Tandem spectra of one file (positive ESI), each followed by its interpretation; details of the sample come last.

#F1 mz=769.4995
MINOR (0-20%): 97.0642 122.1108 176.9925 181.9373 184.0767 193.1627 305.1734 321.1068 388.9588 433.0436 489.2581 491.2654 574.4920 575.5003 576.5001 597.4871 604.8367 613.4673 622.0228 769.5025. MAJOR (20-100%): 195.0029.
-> Best ion formula, uncertain: C40H75NaO10P+. It comes off at 6.2 min.
Annotated peaks: 769.5025 = C40H75NaO10P+ precursor | 195.0029 = C3H9NaO6P+ | 176.9925 = C3H7NaO5P+

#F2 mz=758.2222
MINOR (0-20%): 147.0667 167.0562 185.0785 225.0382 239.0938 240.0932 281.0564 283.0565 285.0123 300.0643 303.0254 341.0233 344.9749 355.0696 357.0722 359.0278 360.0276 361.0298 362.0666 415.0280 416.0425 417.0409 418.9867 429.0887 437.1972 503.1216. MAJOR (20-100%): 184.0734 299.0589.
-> Likely siloxane background ion. It comes off at 6.0 min.

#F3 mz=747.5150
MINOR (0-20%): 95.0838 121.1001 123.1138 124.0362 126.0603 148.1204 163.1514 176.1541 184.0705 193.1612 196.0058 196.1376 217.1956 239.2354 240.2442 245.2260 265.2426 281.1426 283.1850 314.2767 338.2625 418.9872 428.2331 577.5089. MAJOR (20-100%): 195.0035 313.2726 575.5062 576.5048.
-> The ion is C40H76O10P+. This scan alone may not settle the call. It comes off at 6.4 min.

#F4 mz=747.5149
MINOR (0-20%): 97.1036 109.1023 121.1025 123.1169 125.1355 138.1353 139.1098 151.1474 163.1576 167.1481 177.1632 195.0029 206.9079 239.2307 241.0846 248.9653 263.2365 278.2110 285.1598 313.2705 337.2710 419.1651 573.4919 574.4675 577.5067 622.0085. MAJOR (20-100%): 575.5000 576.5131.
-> Best ion formula, uncertain: C40H76O10P+. It comes off at 6.3 min.
Annotated peaks: 576.5131 = C37H68O4+• | 575.5000 = C37H67O4+ | 285.1598 = C15H26O3P+ | 263.2365 = C18H31O+ | 177.1632 = C13H21+ | 151.1474 = C11H19+ | 123.1169 = C9H15+

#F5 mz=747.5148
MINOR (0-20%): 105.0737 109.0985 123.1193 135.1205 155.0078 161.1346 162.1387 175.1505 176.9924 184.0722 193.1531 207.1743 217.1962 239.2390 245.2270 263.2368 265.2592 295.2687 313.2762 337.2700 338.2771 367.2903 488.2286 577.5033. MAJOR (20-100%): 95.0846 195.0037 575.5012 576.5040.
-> Likely formula C40H75O10P ([M+H]+, ion C40H76O10P+). Class: Glycerophospholipids. It comes off at 6.6 min.
Annotated peaks: 575.5012 = C37H67O4+ | 263.2368 = C18H31O+ | 245.2270 = C18H29+ | 207.1743 = C14H23O+ | 95.0846 = C7H11+

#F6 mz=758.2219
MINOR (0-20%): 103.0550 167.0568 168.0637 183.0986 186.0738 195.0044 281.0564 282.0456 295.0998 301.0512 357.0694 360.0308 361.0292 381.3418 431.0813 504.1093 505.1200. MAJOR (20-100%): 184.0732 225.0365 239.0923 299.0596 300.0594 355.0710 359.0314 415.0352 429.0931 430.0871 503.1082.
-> Likely siloxane background ion. It comes off at 5.9 min.

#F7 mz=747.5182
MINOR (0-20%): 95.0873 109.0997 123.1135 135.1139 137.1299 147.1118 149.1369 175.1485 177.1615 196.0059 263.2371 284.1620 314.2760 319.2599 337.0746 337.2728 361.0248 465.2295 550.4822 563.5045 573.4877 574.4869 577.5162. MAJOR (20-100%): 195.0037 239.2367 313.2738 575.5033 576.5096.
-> Best ion formula, uncertain: C40H76O10P+. It comes off at 6.8 min.
Annotated peaks: 577.5162 = C37H69O4+ | 576.5096 = C37H68O4+• | 575.5033 = C37H67O4+ | 573.4877 = C37H65O4+ | 563.5045 = C36H67O4+ | 337.2728 = C21H37O3+ | 313.2738 = C19H37O3+ | 263.2371 = C18H31O+ | 239.2367 = C16H31O+ | 175.1485 = C13H19+

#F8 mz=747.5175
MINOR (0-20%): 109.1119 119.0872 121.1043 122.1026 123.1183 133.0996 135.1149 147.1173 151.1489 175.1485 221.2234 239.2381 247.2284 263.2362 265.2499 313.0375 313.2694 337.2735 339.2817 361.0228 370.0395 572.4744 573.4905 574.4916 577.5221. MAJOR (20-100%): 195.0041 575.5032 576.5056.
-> Best ion formula, uncertain: C40H76O10P+. It comes off at 6.7 min.
Annotated peaks: 575.5032 = C37H67O4+ | 337.2735 = C21H37O3+ | 263.2362 = C18H31O+ | 195.0041 = C5H8O6P+ | 175.1485 = C13H19+ | 151.1489 = C11H19+ | 147.1173 = C11H15+

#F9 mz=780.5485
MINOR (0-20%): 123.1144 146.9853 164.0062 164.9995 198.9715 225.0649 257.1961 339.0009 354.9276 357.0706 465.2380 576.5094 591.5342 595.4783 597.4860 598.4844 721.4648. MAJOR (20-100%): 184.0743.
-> Best ion formula, uncertain: C42H80NNaO8P+. Another ion of the same compound would help confirm this. It comes off at 6.8 min.

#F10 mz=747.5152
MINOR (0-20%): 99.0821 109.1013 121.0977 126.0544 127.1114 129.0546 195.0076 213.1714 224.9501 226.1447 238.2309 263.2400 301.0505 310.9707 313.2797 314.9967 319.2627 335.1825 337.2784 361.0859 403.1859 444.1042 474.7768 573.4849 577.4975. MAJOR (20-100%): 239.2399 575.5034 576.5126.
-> Best ion formula, uncertain: C40H76O10P+. It comes off at 6.3 min.
Annotated peaks: 577.4975 = C33H70O5P+ | 576.5126 = C37H68O4+• | 575.5034 = C37H67O4+ | 573.4849 = C37H65O4+ | 403.1859 = C19H32O7P+ | 319.2627 = C21H35O2+ | 129.0546 = C6H9O3+ | 127.1114 = C8H15O+ | 109.1013 = C8H13+

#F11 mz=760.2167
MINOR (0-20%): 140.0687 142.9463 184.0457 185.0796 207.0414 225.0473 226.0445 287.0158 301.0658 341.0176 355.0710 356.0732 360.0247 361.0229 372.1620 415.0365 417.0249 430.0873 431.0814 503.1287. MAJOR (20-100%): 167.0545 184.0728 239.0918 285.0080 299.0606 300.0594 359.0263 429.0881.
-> Likely siloxane background ion. It comes off at 5.9 min.

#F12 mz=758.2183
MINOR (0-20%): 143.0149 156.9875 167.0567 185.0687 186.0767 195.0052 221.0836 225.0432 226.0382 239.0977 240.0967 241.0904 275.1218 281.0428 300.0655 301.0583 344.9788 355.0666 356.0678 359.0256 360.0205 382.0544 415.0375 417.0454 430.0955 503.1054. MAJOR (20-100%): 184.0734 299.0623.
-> Likely siloxane background ion. It comes off at 6.1 min.

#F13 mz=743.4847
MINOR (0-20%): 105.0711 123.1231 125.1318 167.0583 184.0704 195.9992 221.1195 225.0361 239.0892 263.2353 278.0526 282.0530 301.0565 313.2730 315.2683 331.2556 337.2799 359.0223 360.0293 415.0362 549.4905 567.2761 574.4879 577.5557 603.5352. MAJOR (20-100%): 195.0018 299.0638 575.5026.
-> Likely formula C38H73O10P ([M+Na]+, ion C38H73NaO10P+). Class: Glycerophospholipids. This scan alone may not settle the call. It comes off at 6.7 min.
Annotated peaks: 315.2683 = C22H35O+ | 313.2730 = C19H37O3+ | 299.0638 = C11H17NaO6P+ | 263.2353 = C16H32NaO+ | 239.0892 = C10H16NaO5+ | 225.0361 = C8H10NaO6+ | 195.0018 = C3H9NaO6P+ | 125.1318 = C9H17+

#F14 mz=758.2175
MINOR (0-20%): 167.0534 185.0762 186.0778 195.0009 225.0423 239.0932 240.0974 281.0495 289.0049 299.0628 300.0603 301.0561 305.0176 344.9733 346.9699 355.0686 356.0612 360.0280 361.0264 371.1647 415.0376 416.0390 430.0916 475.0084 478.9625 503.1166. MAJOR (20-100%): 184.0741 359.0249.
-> Likely siloxane background ion. It comes off at 6.1 min.

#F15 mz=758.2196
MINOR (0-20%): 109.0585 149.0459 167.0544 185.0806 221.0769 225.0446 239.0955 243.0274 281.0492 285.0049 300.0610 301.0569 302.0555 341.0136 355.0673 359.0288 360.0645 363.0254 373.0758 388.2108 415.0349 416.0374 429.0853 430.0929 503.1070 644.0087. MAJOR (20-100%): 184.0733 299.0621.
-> Likely siloxane background ion. It comes off at 6.0 min.

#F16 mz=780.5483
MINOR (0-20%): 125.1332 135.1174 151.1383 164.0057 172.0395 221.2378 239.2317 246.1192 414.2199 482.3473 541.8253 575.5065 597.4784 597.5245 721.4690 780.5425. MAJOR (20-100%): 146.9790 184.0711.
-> Best ion formula, uncertain: C42H80NNaO8P+. Another ion of the same compound would help confirm this. It comes off at 6.9 min.
Annotated peaks: 780.5425 = C42H80NNaO8P+ precursor | 597.5245 = C40H69O3+ | 172.0395 = C10H6NO2+ | 135.1174 = C10H15+ | 125.1332 = C9H17+

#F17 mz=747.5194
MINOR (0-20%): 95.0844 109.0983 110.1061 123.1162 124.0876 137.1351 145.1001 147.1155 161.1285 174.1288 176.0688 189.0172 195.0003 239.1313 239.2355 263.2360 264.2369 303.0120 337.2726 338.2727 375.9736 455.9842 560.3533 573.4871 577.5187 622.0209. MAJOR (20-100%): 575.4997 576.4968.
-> The ion is C40H76O10P+. This scan alone may not settle the call. It comes off at 6.3 min.

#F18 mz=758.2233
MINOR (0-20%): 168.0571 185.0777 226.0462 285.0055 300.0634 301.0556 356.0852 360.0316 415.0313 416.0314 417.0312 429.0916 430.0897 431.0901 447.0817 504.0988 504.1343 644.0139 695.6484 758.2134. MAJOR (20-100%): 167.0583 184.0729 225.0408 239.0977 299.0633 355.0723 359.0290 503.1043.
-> Likely siloxane background ion. It comes off at 5.9 min.

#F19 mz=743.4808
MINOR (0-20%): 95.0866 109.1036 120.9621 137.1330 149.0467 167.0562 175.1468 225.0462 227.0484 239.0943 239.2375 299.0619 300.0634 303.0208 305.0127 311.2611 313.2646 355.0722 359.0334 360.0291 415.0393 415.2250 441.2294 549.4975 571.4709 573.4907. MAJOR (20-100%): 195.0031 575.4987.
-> Likely formula C38H73O10P ([M+Na]+, ion C38H73NaO10P+). Class: Glycerophospholipids. It comes off at 6.6 min.
Annotated peaks: 575.4987 = C35H68NaO4+ | 415.2250 = C21H36O6P+ | 239.2375 = C16H31O+ | 195.0031 = C3H9NaO6P+ | 137.1330 = C10H17+

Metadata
Mass spectrometer: maXis
Material: standard mix: sulfamethazine, sulfamethizole, sulfachloropyridazine, sulfadimethoxine, amitriptyline, coumarin
Run type: standard
Extract: methanol (100%)
Method: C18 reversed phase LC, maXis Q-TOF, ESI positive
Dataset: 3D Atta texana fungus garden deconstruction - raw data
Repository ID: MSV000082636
